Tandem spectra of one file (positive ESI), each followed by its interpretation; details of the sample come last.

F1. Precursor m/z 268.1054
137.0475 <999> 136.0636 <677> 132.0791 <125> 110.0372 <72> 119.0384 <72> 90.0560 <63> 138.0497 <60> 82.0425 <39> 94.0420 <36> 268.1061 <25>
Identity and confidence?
[M+H]+ of C10H13N5O4, probably Adenosine, Nc1ncnc2c1ncn2C1OC(CO)C(O)C1O. Likely class: Purine nucleosides. Estimated probability 0.81. Observed at 0.4 min.
Peak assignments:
  90.0560 C3H8NO2+
  268.1061 C10H14N5O4+ precursor
Ranked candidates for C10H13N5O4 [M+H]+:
  Adenosine, Nc1ncnc2c1ncn2C1OC(CO)C(O)C1O (0.81)
  other (0.19)

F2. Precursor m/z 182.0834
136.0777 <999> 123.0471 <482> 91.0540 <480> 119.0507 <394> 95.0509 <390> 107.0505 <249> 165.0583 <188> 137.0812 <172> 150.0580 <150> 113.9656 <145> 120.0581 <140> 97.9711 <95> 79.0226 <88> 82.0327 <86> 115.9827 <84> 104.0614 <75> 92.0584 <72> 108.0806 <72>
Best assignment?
Precursor loses CH4O to 150.0580, CH2O2 to 136.0777, C2H5NO2 to 107.0505. Observed at 0.5 min.

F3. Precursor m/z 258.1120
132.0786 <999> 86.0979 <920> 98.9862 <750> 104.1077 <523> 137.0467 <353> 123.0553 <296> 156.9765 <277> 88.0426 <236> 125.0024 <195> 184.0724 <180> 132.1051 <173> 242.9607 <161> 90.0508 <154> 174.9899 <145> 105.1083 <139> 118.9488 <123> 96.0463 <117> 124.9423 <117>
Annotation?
Tentative composition C8H21NO6P+. Estimated probability 0.58. Observed at 0.4 min.
Peak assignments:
  86.0979 C5H12N+
  104.1077 C5H14NO+
  184.0724 C5H15NO4P+

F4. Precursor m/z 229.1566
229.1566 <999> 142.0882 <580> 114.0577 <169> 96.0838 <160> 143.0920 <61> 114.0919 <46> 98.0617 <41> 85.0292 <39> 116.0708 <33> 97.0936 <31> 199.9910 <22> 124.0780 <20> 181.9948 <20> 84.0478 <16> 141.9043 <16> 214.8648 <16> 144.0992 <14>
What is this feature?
Fragments with one fitting formula: 116.0708 C5H10NO2+, 98.0617 C5H8NO+, 85.0292 C4H5O2+. Observed at 0.3 min.

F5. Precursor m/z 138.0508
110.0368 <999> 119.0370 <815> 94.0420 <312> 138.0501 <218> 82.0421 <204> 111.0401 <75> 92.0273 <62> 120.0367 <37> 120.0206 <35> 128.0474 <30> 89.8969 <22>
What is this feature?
Tentative composition C2H8N3O4+. May be an in-source fragment. Observed at 0.5 min.

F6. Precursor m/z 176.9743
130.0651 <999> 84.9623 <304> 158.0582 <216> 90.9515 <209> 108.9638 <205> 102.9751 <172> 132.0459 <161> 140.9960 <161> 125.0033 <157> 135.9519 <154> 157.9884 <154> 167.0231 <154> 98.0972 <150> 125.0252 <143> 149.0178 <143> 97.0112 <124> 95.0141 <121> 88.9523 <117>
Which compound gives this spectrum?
Precursor loses C2H2O3 to 102.9751. Observed at 1.9 min.

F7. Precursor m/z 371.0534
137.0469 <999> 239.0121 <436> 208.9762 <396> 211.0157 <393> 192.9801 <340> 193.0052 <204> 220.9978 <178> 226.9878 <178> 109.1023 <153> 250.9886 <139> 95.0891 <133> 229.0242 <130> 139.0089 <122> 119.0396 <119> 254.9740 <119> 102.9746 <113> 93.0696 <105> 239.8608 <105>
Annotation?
Precursor loses C5H8O4 to 239.0121. Fragments with one fitting formula: 109.1023 C8H13+. Formula candidates: C14H15N2O8S+, score 0.25. Observed at 0.8 min.

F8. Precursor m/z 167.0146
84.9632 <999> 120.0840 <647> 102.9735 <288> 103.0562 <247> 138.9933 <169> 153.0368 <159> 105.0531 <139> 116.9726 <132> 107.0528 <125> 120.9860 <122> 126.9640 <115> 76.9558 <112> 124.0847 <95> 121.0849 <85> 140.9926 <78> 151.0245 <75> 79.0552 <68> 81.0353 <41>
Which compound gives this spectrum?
Likely inorganic or metal-containing ion. A better scan would help confirm this. Estimated probability 0.59. Observed at 1.4 min.

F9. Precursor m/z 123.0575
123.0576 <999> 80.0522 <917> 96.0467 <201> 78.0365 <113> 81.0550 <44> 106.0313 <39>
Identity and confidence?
Tentative composition C4H12O2P+. May be an in-source fragment. Some main peaks are unassigned, so the spectrum may be mixed. Observed at 0.4 min.

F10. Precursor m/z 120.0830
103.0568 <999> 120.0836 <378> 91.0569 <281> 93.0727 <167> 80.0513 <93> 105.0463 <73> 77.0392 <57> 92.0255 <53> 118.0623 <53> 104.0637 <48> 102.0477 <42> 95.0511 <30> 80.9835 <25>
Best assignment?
Tentative composition C5H14NS+. The call may need more than this one scan. Estimated probability 0.76. Observed at 0.8 min.
Peak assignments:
  91.0569 C4H11S+
  103.0568 C5H11S+
  120.0836 C5H14NS+ precursor

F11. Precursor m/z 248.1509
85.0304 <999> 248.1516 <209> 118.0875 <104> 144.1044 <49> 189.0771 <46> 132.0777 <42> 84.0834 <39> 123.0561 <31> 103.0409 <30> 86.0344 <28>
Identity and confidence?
Tentative composition C11H22NO5+. A better scan would help confirm this. Some main peaks are unassigned, so the spectrum may be mixed. Observed at 0.3 min.

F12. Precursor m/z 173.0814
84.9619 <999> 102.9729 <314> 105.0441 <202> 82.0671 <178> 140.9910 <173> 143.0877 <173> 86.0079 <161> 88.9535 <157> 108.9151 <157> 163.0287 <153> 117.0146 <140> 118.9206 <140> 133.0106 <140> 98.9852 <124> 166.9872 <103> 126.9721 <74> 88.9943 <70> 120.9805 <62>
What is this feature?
Likely inorganic or metal-containing ion. A better scan would help confirm this. Estimated probability 0.78. Observed at 1.0 min.

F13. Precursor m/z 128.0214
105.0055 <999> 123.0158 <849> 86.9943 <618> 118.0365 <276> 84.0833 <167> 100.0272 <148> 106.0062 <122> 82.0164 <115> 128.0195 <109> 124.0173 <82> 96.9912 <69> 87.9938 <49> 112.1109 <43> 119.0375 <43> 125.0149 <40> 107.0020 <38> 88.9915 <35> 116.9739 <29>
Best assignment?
Precursor loses CO to 100.0272, CH2O2 to 82.0164. Observed at 0.2 min.

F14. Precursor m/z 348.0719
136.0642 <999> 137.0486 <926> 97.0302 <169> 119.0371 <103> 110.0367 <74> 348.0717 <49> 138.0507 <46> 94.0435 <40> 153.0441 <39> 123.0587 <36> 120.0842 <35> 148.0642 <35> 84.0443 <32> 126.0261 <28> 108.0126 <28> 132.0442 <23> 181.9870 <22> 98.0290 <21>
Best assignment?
[M+H]+ of C10H14N5O7P, probably adenosine 5'-monophosphate, Nc1ncnc2c1ncn2C1OC(COP(=O)(O)O)C(O)C1O. Likely class: Purine nucleotides. Estimated probability 0.70. Observed at 0.4 min.
Ranked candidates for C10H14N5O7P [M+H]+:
  adenosine 5'-monophosphate, Nc1ncnc2c1ncn2C1OC(COP(=O)(O)O)C(O)C1O (0.70)
  2'-Adenylic acid, Nc1ncnc2c1ncn2C1OC(CO)C(O)C1OP(=O)(O)O (0.04)
  3'-AMP, Nc1ncnc2c1ncn2C1OC(CO)C(OP(=O)(O)O)C1O (0.03)
  other (0.23)

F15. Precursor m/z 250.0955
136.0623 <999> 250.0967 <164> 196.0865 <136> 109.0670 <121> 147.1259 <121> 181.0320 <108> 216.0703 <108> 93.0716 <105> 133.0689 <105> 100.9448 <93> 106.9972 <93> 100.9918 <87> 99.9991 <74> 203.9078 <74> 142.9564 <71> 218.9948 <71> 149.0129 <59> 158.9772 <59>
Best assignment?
Ion C10H12N5O3+, likely [M+H]+ of C10H11N5O3; structure open. A better scan would help confirm this. Estimated probability 0.84. Observed at 0.9 min.
Peak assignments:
  93.0716 C7H9+
  136.0623 C5H6N5+
  250.0967 C10H12N5O3+ precursor

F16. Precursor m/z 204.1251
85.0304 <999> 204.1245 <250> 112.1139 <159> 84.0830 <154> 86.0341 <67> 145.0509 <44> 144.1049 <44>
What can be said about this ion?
Tentative composition C9H18NO4+. A better scan would help confirm this. Some main peaks are unassigned, so the spectrum may be mixed. Observed at 0.3 min.

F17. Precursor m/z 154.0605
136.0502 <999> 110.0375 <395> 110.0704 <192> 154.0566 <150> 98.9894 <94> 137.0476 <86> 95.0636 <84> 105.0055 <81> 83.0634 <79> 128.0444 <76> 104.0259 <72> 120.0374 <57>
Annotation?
Ion C6H8N3O2+, likely [M+H]+ of C6H7N3O2; structure open. A better scan would help confirm this. Estimated probability 0.83. Observed at 0.3 min.
Peak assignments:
  110.0704 C5H8N3+
  128.0444 C4H6N3O2+
  136.0502 C6H6N3O+

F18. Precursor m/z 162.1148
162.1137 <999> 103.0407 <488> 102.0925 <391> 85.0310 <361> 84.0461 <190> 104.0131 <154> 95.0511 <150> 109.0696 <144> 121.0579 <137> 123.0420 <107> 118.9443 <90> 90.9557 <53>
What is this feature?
Precursor loses C3H9N to 103.0407, C2H4O2 to 102.0925. Observed at 0.5 min.

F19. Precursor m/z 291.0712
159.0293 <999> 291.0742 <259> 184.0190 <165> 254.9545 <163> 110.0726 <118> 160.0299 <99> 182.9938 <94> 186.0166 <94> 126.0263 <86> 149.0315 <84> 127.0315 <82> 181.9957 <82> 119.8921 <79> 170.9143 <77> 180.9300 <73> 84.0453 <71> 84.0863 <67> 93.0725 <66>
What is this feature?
Tentatively Inosine, O=c1nc[nH]c2c1ncn2C1OC(CO)C(O)C1O (C10H12N4O5, [M+Na]+). Likely class: Purine nucleosides. A better scan would help confirm this. Estimated probability 0.69. Observed at 0.4 min.
Peak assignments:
  84.0453 C4H6NO+
Ranked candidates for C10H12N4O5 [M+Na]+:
  Inosine, O=c1nc[nH]c2c1ncn2C1OC(CO)C(O)C1O (0.69)
  Allopurinol riboside, OCC1OC(n2ncc3c(O)ncnc32)C(O)C1O (0.04)
  other (0.27)

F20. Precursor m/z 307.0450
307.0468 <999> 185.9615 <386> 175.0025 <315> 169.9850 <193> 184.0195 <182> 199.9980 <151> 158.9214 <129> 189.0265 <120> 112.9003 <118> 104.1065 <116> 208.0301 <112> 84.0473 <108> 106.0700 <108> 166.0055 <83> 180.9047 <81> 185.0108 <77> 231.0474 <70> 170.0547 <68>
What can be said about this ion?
Precursor loses C5H8O4 to 175.0025. Fragments with one fitting formula: 170.0547 C6H8N3O3+, 104.1065 C5H14NO+. Observed at 0.3 min.

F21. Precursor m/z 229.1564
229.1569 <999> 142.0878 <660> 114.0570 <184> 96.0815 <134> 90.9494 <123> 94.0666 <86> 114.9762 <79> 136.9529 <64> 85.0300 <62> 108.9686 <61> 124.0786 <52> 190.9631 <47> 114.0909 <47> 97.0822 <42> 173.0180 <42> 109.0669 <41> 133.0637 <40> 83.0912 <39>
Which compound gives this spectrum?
Tentatively Tmap, CC(C(=O)N1CCCC1C(=O)[O-])[N+](C)(C)C (C11H21N2O3, [M]+). A better scan would help confirm this. Estimated probability 0.63. Observed at 0.9 min.
Peak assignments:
  85.0300 C4H5O2+
  94.0666 C6H8N+
  96.0815 C6H10N+
  114.0909 C6H12NO+
  133.0637 C9H9O+
  142.0878 C7H12NO2+
  229.1569 C11H21N2O3+ precursor
Ranked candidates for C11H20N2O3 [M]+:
  Tmap, CC(C(=O)N1CCCC1C(=O)[O-])[N+](C)(C)C (0.63)
  other (0.37)

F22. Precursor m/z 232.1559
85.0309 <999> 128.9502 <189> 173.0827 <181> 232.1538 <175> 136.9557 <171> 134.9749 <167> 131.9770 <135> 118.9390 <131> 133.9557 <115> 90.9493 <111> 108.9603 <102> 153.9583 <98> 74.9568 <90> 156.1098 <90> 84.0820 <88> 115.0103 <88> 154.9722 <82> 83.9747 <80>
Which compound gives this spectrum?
The ion is C11H22NO4+. A better scan would help confirm this. Some main peaks are unassigned, so the spectrum may be mixed. Observed at 1.6 min.

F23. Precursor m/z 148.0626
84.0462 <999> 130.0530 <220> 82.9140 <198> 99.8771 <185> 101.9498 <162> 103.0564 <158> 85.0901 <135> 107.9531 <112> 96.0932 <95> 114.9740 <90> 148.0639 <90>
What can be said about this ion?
Precursor loses H2O to 130.0530, CH2O2 + H2O to 84.0462. Observed at 0.6 min.

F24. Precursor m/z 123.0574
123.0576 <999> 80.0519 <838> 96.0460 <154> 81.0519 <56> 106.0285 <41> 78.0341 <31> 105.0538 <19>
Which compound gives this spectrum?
Precursor loses HCN to 96.0460, HNCO to 80.0519. Fragments with one fitting formula: 96.0460 C5H6NO+. Observed at 1.0 min.

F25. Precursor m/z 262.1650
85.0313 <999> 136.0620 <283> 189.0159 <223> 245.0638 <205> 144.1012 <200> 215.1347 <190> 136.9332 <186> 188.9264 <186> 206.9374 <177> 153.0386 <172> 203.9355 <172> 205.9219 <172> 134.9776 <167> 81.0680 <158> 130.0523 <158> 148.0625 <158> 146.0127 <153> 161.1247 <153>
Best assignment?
Tentative composition C12H24NO5+. A better scan would help confirm this. Some main peaks are unassigned, so the spectrum may be mixed. Observed at 0.7 min.

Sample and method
Source: Mus musculus
MS platform: maXis
Preparation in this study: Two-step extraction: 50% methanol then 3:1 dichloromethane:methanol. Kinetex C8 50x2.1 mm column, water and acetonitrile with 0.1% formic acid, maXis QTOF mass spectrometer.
Material: heart tissue
Health: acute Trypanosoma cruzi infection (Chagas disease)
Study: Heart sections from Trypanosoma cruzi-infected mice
